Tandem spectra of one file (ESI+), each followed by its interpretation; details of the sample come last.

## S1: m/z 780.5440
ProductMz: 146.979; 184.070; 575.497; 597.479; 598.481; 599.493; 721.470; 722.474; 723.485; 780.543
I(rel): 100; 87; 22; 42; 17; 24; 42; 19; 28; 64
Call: Neutral losses: C3H9N to 721.470. RT 566 s.

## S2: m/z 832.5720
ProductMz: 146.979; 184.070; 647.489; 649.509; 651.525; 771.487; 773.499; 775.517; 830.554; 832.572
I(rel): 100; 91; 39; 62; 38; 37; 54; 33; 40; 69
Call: Neutral losses: C3H9N to 773.499. RT 577 s.

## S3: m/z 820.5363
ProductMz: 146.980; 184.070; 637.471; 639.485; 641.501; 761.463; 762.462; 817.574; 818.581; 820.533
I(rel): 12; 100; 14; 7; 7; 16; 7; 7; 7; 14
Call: Neutral losses: C3H9N to 761.463. RT 573 s.

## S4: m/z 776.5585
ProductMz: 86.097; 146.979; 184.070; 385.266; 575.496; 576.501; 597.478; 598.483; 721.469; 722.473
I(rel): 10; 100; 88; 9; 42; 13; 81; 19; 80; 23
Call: Tentative composition C45H79NO7P+. RT 573 s.

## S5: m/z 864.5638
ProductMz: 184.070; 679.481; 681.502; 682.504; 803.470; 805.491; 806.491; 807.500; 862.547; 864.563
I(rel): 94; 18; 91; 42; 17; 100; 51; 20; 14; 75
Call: Neutral losses: C3H9N to 805.491. RT 558 s.

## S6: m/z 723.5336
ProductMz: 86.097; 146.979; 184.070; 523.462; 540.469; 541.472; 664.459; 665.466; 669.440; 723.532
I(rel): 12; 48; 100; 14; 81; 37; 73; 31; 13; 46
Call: Composition C39H77N2NaO6P+; not identified further. Likely class: Sphingolipids. RT 556 s.
Peaks:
- 86.097 C5H12N+
- 665.466 C35H67N2NaO6P+ loss of C4H10

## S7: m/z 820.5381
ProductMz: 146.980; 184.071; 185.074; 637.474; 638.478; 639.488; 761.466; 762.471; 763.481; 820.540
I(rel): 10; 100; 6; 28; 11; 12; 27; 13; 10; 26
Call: Tentative composition C44H80NNaO9P+. Likely class: Glycerophospholipids. This scan alone may not settle the call. RT 540 s.
Peaks:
- 761.466 C41H71NaO9P+ loss of C3H9N
- 820.540 C44H80NNaO9P+ precursor

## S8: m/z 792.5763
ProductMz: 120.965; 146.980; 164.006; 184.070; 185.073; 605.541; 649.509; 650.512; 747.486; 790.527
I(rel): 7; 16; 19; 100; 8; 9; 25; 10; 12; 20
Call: Tentative composition C42H83NO10P+. This scan alone may not settle the call. RT 572 s.

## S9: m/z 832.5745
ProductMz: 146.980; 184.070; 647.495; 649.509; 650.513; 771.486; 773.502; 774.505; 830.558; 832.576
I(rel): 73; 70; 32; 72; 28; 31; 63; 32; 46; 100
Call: Tentative composition C46H84NNaO8P+. Likely class: Glycerophospholipids. RT 546 s.
Peaks:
- 774.505 C42H74NNaO8P+ loss of C4H10
- 832.576 C46H84NNaO8P+ precursor

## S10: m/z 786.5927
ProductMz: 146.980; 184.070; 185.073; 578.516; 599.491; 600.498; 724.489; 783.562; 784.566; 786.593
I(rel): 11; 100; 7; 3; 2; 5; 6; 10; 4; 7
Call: Tentative composition C44H85NO8P+. This scan alone may not settle the call. RT 565 s.

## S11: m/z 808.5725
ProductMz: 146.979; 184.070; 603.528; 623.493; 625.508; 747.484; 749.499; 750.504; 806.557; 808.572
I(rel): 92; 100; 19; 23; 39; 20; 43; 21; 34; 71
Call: Tentative composition C46H81NO8P+. What was isolated is the M+2 isotope of that ion. RT 578 s.

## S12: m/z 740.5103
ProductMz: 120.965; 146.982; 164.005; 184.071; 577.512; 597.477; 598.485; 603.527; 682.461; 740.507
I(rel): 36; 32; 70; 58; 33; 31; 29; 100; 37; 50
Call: No confident match or formula. RT 594 s.

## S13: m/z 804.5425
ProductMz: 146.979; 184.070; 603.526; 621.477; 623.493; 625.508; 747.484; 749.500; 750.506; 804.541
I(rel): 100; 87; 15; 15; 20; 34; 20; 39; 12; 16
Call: Tentative composition C44H80NNaO8P+. RT 573 s.

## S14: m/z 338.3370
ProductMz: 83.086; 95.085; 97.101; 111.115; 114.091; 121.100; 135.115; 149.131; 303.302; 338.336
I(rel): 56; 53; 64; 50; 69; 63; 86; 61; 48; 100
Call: Low-mass fragments fit 97.101 C7H13+, 95.085 C7H11+, 83.086 C6H11+. RT 547 s.

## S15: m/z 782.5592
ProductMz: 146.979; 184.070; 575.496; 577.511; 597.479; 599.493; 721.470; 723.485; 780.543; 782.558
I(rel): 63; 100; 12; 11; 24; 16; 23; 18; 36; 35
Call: Tentative composition C42H82NNaO8P+. Likely class: Glycerophospholipids. RT 563 s.

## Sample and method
Source: Mus musculus
Instrument: impact
Preparation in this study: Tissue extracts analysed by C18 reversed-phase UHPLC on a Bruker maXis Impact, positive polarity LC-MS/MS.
Material: uterus
Treatment: GBS colonization
Method: C18 RP-UHPLC positive maXis Impact
Keywords: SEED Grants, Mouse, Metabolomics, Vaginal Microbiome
